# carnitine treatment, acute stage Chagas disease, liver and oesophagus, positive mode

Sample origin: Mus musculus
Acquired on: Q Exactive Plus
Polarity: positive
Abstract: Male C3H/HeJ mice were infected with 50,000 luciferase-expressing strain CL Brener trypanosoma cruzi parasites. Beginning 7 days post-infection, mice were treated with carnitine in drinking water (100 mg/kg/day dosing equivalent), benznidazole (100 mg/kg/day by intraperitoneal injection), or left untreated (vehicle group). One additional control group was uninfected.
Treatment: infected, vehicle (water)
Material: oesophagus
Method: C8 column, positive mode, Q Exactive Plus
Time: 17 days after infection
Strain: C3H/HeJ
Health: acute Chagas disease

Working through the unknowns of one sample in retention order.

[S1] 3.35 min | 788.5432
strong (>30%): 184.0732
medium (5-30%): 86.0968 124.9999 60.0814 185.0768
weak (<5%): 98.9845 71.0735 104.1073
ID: Likely the lipid PS 36:2 (C42H78NO10P, [M+H]+).
Peaks:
- 60.0814 C3H10N+
- 86.0968 C5H12N+
- 124.9999 C2H6O4P+
- 184.0732 C5H15NO4P+

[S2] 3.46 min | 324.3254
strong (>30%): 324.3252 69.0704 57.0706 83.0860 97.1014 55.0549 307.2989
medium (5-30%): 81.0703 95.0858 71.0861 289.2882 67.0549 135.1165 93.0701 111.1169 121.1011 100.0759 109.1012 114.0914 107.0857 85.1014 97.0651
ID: Likely the lipid FA 21:1 amide (C21H41NO, [M+H]+).
Peaks:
- 55.0549 C4H7+
- 57.0706 C4H9+
- 67.0549 C5H7+
- 69.0704 C5H9+
- 71.0861 C5H11+
- 81.0703 C6H9+
- 83.0860 C6H11+
- 85.1014 C6H13+
- 93.0701 C7H9+
- 95.0858 C7H11+
- 97.0651 C6H9O+
- 97.1014 C7H13+
- 100.0759 C5H10NO+
- 107.0857 C8H11+
- 109.1012 C8H13+
- 111.1169 C8H15+
- 114.0914 C6H12NO+
- 121.1011 C9H13+
- 135.1165 C10H15+
- 289.2882 C21H37+ (loss of H2O + NH3)
- 307.2989 C21H39O+ (loss of NH3)
- 324.3252 precursor

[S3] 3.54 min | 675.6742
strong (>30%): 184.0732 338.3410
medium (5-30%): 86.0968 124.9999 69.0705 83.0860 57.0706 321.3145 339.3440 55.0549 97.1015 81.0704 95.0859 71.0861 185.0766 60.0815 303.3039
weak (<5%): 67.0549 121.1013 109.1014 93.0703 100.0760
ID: Low-mass fragments fit 97.1015 C7H13+, 95.0859 C7H11+, 86.0968 C5H12N+, 83.0860 C6H11+, 81.0704 C6H9+, 71.0861 C5H11+, 69.0705 C5H9+, 60.0815 C3H10N+, 57.0706 C4H9+, 55.0549 C4H7+.

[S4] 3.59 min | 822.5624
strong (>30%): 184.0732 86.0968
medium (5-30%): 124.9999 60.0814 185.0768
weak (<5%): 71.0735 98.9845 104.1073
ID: Best ion formula, uncertain: C44H82NNaO9P+. Likely class: Glycerophospholipids. Another ion of the same compound would help confirm this.
Peaks:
- 60.0814 C3H10N+
- 86.0968 C5H12N+

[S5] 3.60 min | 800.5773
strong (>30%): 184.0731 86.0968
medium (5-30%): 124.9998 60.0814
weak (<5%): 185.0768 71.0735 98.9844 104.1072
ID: Best ion formula, uncertain: C44H83NO9P+. Likely class: Glycerophospholipids.
Peaks:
- 60.0814 C3H10N+
- 86.0968 C5H12N+
- 124.9998 C2H6O4P+
- 184.0731 C5H15NO4P+

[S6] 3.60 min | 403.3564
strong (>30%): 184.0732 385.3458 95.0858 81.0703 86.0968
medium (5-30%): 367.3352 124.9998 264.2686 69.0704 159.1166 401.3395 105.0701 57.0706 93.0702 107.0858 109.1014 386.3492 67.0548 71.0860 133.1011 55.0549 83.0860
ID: Mass differences fit H2O to 385.3458, 2 H2O to 367.3352. Low-mass fragments fit 159.1166 C12H15+, 133.1011 C10H13+, 109.1014 C8H13+, 107.0858 C8H11+, 105.0701 C8H9+, 95.0858 C7H11+, 93.0702 C7H9+, 86.0968 C5H12N+, 83.0860 C6H11+, 81.0703 C6H9+, 71.0860 C5H11+, 69.0704 C5H9+, 67.0548 C5H7+, 57.0706 C4H9+, 55.0549 C4H7+.

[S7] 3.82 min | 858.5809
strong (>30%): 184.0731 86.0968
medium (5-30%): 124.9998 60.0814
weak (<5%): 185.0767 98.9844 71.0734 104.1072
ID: Low-mass fragments fit 86.0968 C5H12N+, 60.0814 C3H10N+.

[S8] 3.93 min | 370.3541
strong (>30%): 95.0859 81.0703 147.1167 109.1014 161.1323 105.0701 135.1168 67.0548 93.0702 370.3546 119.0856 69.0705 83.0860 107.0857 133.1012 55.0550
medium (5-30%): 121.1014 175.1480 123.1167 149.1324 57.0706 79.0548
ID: The ion is C27H45+. Likely class: Steroids and steroid derivatives. The selected precursor is its M+1 isotope peak.

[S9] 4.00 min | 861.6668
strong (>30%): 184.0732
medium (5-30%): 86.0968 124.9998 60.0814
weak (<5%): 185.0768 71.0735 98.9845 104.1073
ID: Low-mass fragments fit 86.0968 C5H12N+, 60.0814 C3H10N+.

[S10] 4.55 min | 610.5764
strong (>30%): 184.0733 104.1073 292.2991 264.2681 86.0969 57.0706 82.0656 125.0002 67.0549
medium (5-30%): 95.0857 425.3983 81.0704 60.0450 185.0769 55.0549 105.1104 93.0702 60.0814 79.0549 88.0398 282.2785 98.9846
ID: Low-mass fragments fit 104.1073 C5H14NO+, 95.0857 C7H11+, 93.0702 C7H9+, 88.0398 C3H6NO2+, 86.0969 C5H12N+, 82.0656 C5H8N+, 81.0704 C6H9+, 79.0549 C6H7+, 67.0549 C5H7+, 60.0814 C3H10N+, 60.0450 C2H6NO+, 57.0706 C4H9+, 55.0549 C4H7+.

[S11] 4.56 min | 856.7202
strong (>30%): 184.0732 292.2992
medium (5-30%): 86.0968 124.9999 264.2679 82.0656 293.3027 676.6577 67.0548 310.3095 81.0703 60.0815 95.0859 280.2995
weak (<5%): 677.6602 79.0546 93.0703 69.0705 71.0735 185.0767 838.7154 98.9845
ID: Low-mass fragments fit 95.0859 C7H11+, 86.0968 C5H12N+, 82.0656 C5H8N+, 81.0703 C6H9+, 67.0548 C5H7+, 60.0815 C3H10N+.

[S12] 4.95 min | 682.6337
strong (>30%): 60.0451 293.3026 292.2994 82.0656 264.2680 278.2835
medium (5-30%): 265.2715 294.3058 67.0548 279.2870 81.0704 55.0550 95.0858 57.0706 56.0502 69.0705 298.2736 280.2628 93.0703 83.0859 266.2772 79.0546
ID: Best ion formula, uncertain: C42H84NO5+.
Peaks:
- 55.0550 C4H7+
- 56.0502 C3H6N+
- 57.0706 C4H9+
- 60.0451 C2H6NO+
- 67.0548 C5H7+
- 69.0705 C5H9+
- 79.0546 C6H7+
- 81.0704 C6H9+
- 82.0656 C5H8N+
- 83.0859 C6H11+
- 93.0703 C7H9+
- 95.0858 C7H11+
- 264.2680 C18H34N+
- 278.2835 C19H36N+
- 280.2628 C18H34NO+
- 292.2994 C20H38N+
- 298.2736 C18H36NO2+

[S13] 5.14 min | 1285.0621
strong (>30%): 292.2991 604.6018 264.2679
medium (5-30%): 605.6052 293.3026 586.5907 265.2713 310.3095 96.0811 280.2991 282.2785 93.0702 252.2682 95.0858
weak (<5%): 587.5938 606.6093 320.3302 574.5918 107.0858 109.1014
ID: Low-mass fragments fit 96.0811 C6H10N+, 95.0858 C7H11+, 93.0702 C7H9+.

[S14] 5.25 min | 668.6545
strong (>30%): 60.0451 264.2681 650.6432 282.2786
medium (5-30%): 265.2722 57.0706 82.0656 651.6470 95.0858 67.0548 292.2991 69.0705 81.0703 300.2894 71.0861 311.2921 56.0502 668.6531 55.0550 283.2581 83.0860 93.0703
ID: Likely the lipid Cer 42:0;O3 (C42H85NO4, [M+H]+).
Peaks:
- 55.0550 C4H7+
- 56.0502 C3H6N+
- 57.0706 C4H9+
- 60.0451 C2H6NO+
- 67.0548 C5H7+
- 69.0705 C5H9+
- 71.0861 C5H11+
- 81.0703 C6H9+
- 82.0656 C5H8N+
- 83.0860 C6H11+
- 93.0703 C7H9+
- 95.0858 C7H11+
- 264.2681 C18H34N+
- 282.2786 C18H36NO+
- 292.2991 C20H38N+
- 300.2894 C18H38NO2+
- 650.6432 C42H84NO3+ (loss of H2O)
- 668.6531 precursor

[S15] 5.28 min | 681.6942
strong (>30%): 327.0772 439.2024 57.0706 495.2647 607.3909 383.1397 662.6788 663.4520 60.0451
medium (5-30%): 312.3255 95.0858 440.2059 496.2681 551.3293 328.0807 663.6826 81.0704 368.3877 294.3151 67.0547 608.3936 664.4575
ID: Best ion formula, uncertain: C44H90NO3+. The selected precursor is its M+1 isotope peak.

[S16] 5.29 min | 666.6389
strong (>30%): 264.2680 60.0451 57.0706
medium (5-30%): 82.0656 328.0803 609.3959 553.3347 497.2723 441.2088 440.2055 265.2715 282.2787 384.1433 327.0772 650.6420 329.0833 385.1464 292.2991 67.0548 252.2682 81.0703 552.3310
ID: Tentatively the lipid Cer 42:1;O3 (C42H83NO4, [M+H]+).
Peaks:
- 57.0706 C4H9+
- 60.0451 C2H6NO+
- 67.0548 C5H7+
- 81.0703 C6H9+
- 82.0656 C5H8N+
- 252.2682 C17H34N+
- 264.2680 C18H34N+
- 282.2787 C18H36NO+
- 292.2991 C20H38N+

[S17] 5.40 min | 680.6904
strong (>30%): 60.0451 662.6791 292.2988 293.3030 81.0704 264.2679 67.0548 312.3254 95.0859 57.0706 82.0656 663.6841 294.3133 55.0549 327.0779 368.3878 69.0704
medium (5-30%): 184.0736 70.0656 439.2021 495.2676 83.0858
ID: Best ion formula, uncertain: C44H90NO3+.
Peaks:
- 55.0549 C4H7+
- 57.0706 C4H9+
- 67.0548 C5H7+
- 69.0704 C5H9+
- 81.0704 C6H9+
- 83.0858 C6H11+
- 95.0859 C7H11+
- 264.2679 C18H34N+
- 312.3254 C20H42NO+
- 368.3878 C24H50NO+
- 662.6791 C44H88NO2+ (loss of H2O)

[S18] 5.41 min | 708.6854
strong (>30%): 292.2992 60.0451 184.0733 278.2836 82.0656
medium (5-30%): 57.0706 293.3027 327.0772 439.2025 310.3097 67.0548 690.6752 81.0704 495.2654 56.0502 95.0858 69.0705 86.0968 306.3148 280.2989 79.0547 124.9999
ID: Mass differences fit H2O to 690.6752. Low-mass fragments fit 95.0858 C7H11+, 86.0968 C5H12N+, 82.0656 C5H8N+, 81.0704 C6H9+, 79.0547 C6H7+, 69.0705 C5H9+, 67.0548 C5H7+, 60.0451 C2H6NO+, 57.0706 C4H9+, 56.0502 C3H6N+.

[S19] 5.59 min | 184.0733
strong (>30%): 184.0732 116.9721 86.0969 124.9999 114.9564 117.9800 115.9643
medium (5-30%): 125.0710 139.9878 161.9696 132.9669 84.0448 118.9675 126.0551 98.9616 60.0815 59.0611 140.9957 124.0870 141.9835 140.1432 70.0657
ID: The ion is C5H15NO4P+. Possibly formed in the source. Some main peaks are unassigned, so the spectrum may be mixed.

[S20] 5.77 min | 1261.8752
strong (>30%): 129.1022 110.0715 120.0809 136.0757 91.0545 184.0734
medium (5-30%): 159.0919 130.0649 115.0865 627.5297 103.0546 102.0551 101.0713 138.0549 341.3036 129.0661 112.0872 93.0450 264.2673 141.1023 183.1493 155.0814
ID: Low-mass fragments fit 159.0919 C10H11N2+, 130.0649 C9H8N+, 129.0661 C5H9N2O2+, 120.0809 C8H10N+, 115.0865 C5H11N2O+, 112.0872 C5H10N3+, 110.0715 C5H8N3+, 103.0546 C8H7+, 102.0551 C4H8NO2+, 101.0713 C4H9N2O+, 93.0450 C5H5N2+, 91.0545 C7H7+.

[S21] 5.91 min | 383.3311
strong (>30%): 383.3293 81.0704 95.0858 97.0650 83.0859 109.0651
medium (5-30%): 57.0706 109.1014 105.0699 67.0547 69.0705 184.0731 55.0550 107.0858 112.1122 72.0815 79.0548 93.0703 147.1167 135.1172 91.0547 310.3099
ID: Low-mass fragments fit 147.1167 C11H15+, 135.1172 C10H15+, 112.1122 C7H14N+, 109.1014 C8H13+, 109.0651 C7H9O+, 107.0858 C8H11+, 105.0699 C8H9+, 97.0650 C6H9O+, 95.0858 C7H11+, 93.0703 C7H9+, 91.0547 C7H7+, 83.0859 C6H11+, 81.0704 C6H9+, 79.0548 C6H7+, 72.0815 C4H10N+, 69.0705 C5H9+, 67.0547 C5H7+, 57.0706 C4H9+, 55.0550 C4H7+.

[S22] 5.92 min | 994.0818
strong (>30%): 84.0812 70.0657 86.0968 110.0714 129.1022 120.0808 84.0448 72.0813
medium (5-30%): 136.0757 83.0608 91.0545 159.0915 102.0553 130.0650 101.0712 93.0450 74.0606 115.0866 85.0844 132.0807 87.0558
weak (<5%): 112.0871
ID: Low-mass fragments fit 159.0915 C10H11N2+, 132.0807 C9H10N+, 130.0650 C9H8N+, 120.0808 C8H10N+, 115.0866 C5H11N2O+, 110.0714 C5H8N3+, 102.0553 C4H8NO2+, 101.0712 C4H9N2O+, 93.0450 C5H5N2+, 91.0545 C7H7+, 87.0558 C3H7N2O+, 86.0968 C5H12N+, 84.0812 C5H10N+, 84.0448 C4H6NO+, 83.0608 C4H7N2+, 74.0606 C3H8NO+, 72.0813 C4H10N+, 70.0657 C4H8N+.
